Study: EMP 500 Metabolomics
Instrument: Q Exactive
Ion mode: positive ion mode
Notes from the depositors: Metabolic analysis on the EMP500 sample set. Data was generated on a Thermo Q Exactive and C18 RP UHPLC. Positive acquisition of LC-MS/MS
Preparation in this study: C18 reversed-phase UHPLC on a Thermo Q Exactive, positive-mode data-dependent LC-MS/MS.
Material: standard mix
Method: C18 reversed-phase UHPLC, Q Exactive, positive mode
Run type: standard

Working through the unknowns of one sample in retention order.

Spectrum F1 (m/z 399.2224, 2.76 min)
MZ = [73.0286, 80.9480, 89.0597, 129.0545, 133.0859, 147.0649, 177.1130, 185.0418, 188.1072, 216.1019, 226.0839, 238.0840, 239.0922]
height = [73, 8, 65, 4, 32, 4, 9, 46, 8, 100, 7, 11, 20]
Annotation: Ion formula C17H35O10+; adduct and structure open. This scan alone may not settle the call. Much of the strong signal is not assigned to this ion.

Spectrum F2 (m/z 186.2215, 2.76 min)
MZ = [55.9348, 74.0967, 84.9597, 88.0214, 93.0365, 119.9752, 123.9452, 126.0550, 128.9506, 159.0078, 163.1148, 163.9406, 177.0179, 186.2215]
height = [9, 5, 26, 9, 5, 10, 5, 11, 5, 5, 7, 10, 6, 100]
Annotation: Ion formula C12H28N+; adduct and structure open. This scan alone may not settle the call.

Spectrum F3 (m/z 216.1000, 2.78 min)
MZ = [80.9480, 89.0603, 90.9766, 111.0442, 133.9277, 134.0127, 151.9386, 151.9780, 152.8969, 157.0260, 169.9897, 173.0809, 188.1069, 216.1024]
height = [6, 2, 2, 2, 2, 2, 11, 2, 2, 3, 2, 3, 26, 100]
ion = ["", "", "", "C6H7O2+", "", "", "", "", "", "", "", "", "C12H14NO+ loss of CO", "C13H14NO2+ precursor"]
Annotation: C13H14NO2+; most likely C13H13NO2 as [M+H]+. No structure assigned. Confidence 0.73.

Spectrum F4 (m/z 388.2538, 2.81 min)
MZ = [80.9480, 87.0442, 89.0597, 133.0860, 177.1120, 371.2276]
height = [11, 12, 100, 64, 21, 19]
ion = ["", "C4H7O2+", "C4H9O2+ (piece *CCOCCO)", "C6H13O3+ (piece *CCOCCOCCO)", "C8H17O4+ (piece *CCOCCOCCOCCO)", "C16H35O9+ loss of NH3"]
Annotation: [M+NH4]+ of C16H34O9, probably Octaethylene glycol, OCCOCCOCCOCCOCCOCCOCCOCCO. Likely class: Organooxygen compounds. Confidence 0.89.
Possible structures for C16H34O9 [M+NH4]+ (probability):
- Octaethylene glycol, OCCOCCOCCOCCOCCOCCOCCOCCO: 89%
- other: 11%

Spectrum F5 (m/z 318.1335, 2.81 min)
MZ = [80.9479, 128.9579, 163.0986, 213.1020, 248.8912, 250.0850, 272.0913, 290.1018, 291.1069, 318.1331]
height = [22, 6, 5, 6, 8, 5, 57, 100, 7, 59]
ion = ["", "", "", "", "", "", "C15H14NO4+ loss of C2H6O", "C15H16NO5+ loss of C2H4", "", "C17H20NO5+ precursor"]
Annotation: C17H20NO5+; most likely C17H19NO5 as [M+H]+. No structure assigned. Confidence 0.84.

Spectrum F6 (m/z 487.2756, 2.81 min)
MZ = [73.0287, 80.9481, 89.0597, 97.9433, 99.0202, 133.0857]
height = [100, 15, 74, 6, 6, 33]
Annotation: Low-mass fragments fit 133.0857 C6H13O3+, 89.0597 C4H9O2+, 73.0287 C3H5O2+. Commonly read as 133.0857 (polyethylene glycol unit), 89.0597 (polyethylene glycol unit), though other structures fit.

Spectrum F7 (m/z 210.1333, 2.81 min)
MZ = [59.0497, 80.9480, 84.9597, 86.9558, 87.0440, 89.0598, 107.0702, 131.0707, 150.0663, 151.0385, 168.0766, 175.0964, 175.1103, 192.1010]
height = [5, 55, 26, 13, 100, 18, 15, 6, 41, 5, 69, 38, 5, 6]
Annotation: C8H20NO5+; most likely C8H16O5 as [M+NH4]+. No structure assigned. Much of the strong signal is not assigned to this ion.

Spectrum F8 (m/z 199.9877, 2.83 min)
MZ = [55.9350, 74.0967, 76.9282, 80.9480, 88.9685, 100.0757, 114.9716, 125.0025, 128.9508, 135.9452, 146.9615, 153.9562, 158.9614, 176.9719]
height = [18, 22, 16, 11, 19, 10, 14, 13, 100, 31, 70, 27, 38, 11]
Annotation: Reads as inorganic or metal-containing ion. Confidence 0.80.
